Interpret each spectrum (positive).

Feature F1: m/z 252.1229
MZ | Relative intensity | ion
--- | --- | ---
196.0598 | 14 | C9H10NO4+ (C4H8 lost)
224.0911 | 64 | C11H14NO4+ (C2H4 lost)
252.1223 | 100 | C13H18NO4+ (precursor)
Interpretation: [M+H]+ of C13H17NO4, probably CCOC(=O)c1cc(C(=O)OCC)c(C)nc1C. Class: Pyridines and derivatives. Retention 480 s.
Possible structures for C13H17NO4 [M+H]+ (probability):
- 0.73 CCOC(=O)c1cc(C(=O)OCC)c(C)nc1C
- 0.08 diethyl 2-ethylpyridine-3,5-dicarboxylate, CCOC(=O)c1cnc(CC)c(C(=O)OCC)c1
- 0.19 other

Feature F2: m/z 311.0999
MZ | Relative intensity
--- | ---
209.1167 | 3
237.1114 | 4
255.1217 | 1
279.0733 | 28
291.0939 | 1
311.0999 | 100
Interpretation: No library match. Tentative formulas, best first: C15H16N2NaO4+ (score 0.11, explains 81%); C10H20N2O7P+ (score 0.09, explains 81%). Neutral losses: CH4O to 279.0733. Retention 592 s.

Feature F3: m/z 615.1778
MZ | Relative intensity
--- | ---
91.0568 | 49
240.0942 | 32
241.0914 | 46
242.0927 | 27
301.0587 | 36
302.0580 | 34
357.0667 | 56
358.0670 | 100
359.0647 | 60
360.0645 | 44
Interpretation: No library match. No confident formula. Retention 701 s.

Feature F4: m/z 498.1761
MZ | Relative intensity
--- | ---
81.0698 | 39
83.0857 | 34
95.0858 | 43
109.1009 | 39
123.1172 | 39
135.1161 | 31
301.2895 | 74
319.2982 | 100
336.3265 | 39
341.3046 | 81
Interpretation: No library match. No confident formula. Fragments with one fitting formula: 135.1161 C10H15+, 109.1009 C8H13+, 95.0858 C7H11+, 83.0857 C6H11+, 81.0698 C6H9+. Retention 709 s.

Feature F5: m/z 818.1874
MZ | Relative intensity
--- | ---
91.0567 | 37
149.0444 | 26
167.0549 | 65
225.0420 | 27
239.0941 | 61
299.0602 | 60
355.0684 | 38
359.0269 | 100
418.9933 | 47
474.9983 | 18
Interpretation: Likely siloxane background ion. Retention 768 s.

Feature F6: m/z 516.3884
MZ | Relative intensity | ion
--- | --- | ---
59.9490 | 2 | 
104.1064 | 47 | C5H14NO+
132.1012 | 16 | C6H14NO2+
178.1068 | 9 | C7H16NO4+
183.9349 | 2 | 
200.2030 | 2 | 
256.2621 | 5 | C16H34NO+
301.7375 | 2 | 
409.3580 | 2 | 
516.3876 | 100 | C28H54NO7+ (precursor)
Interpretation: [M+H]+ of C28H53NO7; a weak lead is LDGCC 18:1, CCCCCCCCC=CCCCCCCCC(=O)OCC(O)COC(OCC[N+](C)(C)C)C(=O)[O-] or something close to it. Retention 554 s.
Possible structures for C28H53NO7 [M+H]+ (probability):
- 0.68 LDGCC 18:1, CCCCCCCCC=CCCCCCCCC(=O)OCC(O)COC(OCC[N+](C)(C)C)C(=O)[O-]
- 0.32 other

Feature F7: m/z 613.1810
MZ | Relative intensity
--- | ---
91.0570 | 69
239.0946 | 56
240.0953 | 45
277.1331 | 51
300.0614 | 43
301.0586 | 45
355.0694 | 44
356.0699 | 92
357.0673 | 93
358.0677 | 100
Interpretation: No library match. No confident formula. Retention 697 s.

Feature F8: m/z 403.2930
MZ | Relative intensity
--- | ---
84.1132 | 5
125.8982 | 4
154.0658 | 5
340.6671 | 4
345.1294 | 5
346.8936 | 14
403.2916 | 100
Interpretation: Tentative composition C22H40N2NaO3+. This ion alone may not settle the call. Retention 498 s.

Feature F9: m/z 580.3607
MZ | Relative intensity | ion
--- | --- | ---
86.0963 | 3 | 
184.0729 | 100 | C5H15NO4P+
256.2633 | 17 | C16H34NO+
306.9146 | 16 | 
498.3783 | 7 | C28H52NO6+ (H3O3P lost)
Interpretation: Tentative composition C28H55NO9P+. Class: Glycerophospholipids. Retention 583 s.

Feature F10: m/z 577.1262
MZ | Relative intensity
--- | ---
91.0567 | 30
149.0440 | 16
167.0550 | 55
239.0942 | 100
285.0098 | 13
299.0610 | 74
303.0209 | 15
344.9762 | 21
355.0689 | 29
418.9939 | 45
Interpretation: Likely siloxane background ion. Retention 700 s.

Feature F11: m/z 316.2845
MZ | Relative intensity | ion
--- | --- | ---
63.9872 | 1 | 
76.9580 | 1 | 
87.0437 | 18 | C4H7O2+
117.0668 | 1 | 
140.9915 | 1 | 
153.8090 | 1 | 
230.2466 | 3 | C14H32NO+ (C4H6O2 lost)
243.9807 | 1 | 
256.2629 | 38 | C16H34NO+ (C2H4O2 lost)
316.2847 | 100 | C18H38NO3+ (precursor)
Interpretation: [M+H]+ of C18H37NO3; a weak lead is 2-[dodecyl(2-hydroxyethyl)amino]ethyl acetate, CCCCCCCCCCCCN(CCO)CCOC(C)=O or something close to it. Retention 478 s.
Possible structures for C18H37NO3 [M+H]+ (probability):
- 0.56 2-[dodecyl(2-hydroxyethyl)amino]ethyl acetate, CCCCCCCCCCCCN(CCO)CCOC(C)=O
- 0.44 other

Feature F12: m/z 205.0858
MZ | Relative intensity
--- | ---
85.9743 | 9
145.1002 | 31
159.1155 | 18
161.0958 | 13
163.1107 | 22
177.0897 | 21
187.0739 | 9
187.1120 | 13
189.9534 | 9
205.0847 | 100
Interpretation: C12H13O3+; most likely C12H12O3 as [M+H]+. No structure assigned. Retention 901 s.

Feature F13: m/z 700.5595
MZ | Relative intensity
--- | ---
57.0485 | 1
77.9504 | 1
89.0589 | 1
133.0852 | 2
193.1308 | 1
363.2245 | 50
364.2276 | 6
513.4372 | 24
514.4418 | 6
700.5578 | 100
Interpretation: Tentative composition C36H78NO11+. This scan alone may not settle the call. Retention 678 s.

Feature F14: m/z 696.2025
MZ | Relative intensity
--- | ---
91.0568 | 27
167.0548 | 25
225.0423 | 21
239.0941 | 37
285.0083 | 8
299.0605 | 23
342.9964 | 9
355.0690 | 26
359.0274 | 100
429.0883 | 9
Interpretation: Likely siloxane background ion. Retention 835 s.

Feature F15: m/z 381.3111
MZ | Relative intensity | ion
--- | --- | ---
154.1223 | 72 | C9H16NO+
159.1166 | 9 | C12H15+
171.1487 | 100 | C9H19N2O+
311.2372 | 20 | 
319.2648 | 10 | 
328.2627 | 19 | C22H34NO+ (2 H2O + NH3 lost)
329.2471 | 83 | 
346.2728 | 27 | C22H36NO2+ (H2O + NH3 lost)
347.2595 | 12 | 
381.3153 | 10 | 
Interpretation: Tentative composition C22H41N2O3+. Retention 498 s.

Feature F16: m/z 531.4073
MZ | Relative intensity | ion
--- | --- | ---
57.0695 | 6 | C4H9+
59.0540 | 5 | 
71.0851 | 13 | C5H11+
73.0280 | 12 | C3H5O2+
77.0052 | 4 | 
85.1007 | 13 | C6H13+
97.1007 | 5 | C7H13+
105.0000 | 100 | C3H5O2S+
111.1164 | 3 | 
123.0106 | 8 | C3H7O3S+
Interpretation: [M+H]+ of C30H58O5S; probably CCCCCCCCCCCCOC(=O)CCSCCC(=O)OCCCCCCC(O)CCCCC or a near isomer. Class: Carboxylic acids and derivatives. Retention 779 s.
Possible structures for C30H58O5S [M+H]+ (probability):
- 0.30 Didodecyl 3,3'-sulphinylbispropionate, CCCCCCCCCCCCOC(=O)CC[S+]([O-])CCC(=O)OCCCCCCCCCCCC
- 0.05 CCCCCCCCCCCCOC(=O)CCSCCC(=O)OCCCCCCC(O)CCCCC
- 0.04 CCCCCCCCCCCCOC(=O)CCSCC(O)C(=O)OCCCCCCCCCCCC
- 0.03 CC(C)CCCCCCCCCOC(=O)CC[S+]([O-])CCC(=O)OCCCCCCCCCC(C)C (in silico)
- 0.03 CCCCCCCCCCCCOC(=O)CCSCCC(=O)OCCCCCCCCCCCCO (in silico)
- 0.55 other

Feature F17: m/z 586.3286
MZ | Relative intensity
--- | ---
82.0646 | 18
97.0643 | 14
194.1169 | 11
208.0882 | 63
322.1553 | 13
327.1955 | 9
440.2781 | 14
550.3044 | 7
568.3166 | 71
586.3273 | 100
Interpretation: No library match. Tentative formulas, best first: C33H49NO6P+ (score 0.80, explains 100%). Assuming C33H49NO6P+: fragment formulas: 568.3166 C33H47NO5P+, 550.3044 C33H45NO4P+, 327.1955 C21H27O3+, 322.1553 C17H25NO3P+, 194.1169 C11H16NO2+, 97.0643 C6H9O+, 82.0646 C5H8N+. Neutral losses: H2O to 568.3166. Retention 567 s.

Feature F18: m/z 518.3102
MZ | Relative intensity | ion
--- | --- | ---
140.0700 | 21 | C7H10NO2+
154.0855 | 7 | C8H12NO2+
254.1382 | 10 | C13H20NO4+
327.1952 | 9 | C21H27O3+
347.2218 | 7 | C21H31O4+
422.2688 | 8 | C27H36NO3+ (C2H8O4 lost)
440.2784 | 30 | C27H38NO4+ (C2H6O3 lost)
456.3135 | 9 | 
500.2986 | 100 | C29H42NO6+ (H2O lost)
518.3083 | 70 | C29H44NO7+ (precursor)
Interpretation: Tentative composition C29H44NO7+. Retention 484 s.

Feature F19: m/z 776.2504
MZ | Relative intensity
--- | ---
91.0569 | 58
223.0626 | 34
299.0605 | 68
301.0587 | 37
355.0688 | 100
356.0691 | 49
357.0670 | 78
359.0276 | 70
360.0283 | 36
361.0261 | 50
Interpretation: Likely siloxane background ion. Retention 758 s.

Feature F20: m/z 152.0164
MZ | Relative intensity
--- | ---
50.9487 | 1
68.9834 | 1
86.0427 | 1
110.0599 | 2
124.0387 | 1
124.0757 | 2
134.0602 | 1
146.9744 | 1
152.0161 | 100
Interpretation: Tentative composition C7H6NOS+. Retention 901 s.

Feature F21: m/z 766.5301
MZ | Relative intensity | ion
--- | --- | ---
71.0850 | 19 | C5H11+
85.1006 | 21 | C6H13+
87.0436 | 26 | C4H7O2+
89.0592 | 100 | C4H9O2+
133.0855 | 97 | C6H13O3+
147.0798 | 15 | C10H11O+
165.0905 | 16 | C10H13O2+
177.1119 | 19 | C8H17O4+
247.2049 | 70 | C17H27O+
291.2311 | 72 | C19H31O2+
Interpretation: [M+NH4]+ of C39H72O13; a weak lead is CCCCCCCCCc1ccc(OCCOCCOCCOCCOCCOCCOCCOCCOCCOCCOCCOCCO)cc1 or something close to it. Retention 591 s.
Possible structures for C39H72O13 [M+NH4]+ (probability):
- 0.33 CCCCCCCCCc1ccc(OCCOCCOCCOCCOCCOCCOCCOCCOCCOCCOCCOCCO)cc1
- 0.04 CCCCCCC(C)(C)c1ccc(OCCOCCOCCOCCOCCOCCOCCOCCOCCOCCOCCOCCO)cc1
- 0.63 other

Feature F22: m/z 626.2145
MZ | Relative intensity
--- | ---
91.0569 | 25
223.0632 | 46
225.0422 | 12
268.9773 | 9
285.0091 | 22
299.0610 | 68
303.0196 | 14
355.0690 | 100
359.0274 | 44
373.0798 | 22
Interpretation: Likely siloxane background ion. Retention 757 s.

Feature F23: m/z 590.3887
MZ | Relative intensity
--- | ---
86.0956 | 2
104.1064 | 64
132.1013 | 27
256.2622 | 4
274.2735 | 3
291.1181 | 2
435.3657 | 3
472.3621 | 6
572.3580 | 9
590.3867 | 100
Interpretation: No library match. No confident formula. Fragments with one fitting formula: 132.1013 C6H14NO2+, 104.1064 C5H14NO+. Often a marker: 104.1064 (choline); isomers are possible. Retention 557 s.

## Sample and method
Instrument: Q Exactive
Study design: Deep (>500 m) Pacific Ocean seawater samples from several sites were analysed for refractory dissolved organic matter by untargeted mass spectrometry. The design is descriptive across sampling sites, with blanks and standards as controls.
Sample: run type: blank
Title: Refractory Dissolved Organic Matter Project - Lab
